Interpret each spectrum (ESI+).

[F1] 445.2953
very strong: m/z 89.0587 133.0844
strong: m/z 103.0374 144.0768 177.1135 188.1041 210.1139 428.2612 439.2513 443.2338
Fragments with one fitting formula: 89.0587 C4H9O2+. No formula scored well. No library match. RT 3.3 min.

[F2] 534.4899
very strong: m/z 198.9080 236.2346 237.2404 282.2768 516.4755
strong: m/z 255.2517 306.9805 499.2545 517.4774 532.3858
Ion formula probably C34H64NO3+. Much of the strong signal is not assigned to this ion. RT 8.9 min.

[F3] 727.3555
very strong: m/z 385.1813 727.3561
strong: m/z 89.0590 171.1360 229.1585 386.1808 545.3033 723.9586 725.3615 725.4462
Fragments with one fitting formula: 89.0590 C4H9O2+. No formula scored well. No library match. RT 6.0 min.

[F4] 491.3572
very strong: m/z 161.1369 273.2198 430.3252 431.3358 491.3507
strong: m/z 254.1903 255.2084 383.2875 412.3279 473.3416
Ion formula probably C29H48NO5+. What was isolated is the M+1 isotope of that ion. RT 4.2 min.

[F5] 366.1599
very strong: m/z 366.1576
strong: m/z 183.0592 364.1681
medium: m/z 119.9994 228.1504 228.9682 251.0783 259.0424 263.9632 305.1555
No formula scored well. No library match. RT 2.3 min.

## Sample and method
Sample origin: Homo sapiens
Mass spectrometer: maXis
Study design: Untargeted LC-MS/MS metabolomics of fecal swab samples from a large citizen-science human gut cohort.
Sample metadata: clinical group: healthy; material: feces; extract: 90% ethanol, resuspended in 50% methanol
Study: AmericanGut3K dataset
Accession: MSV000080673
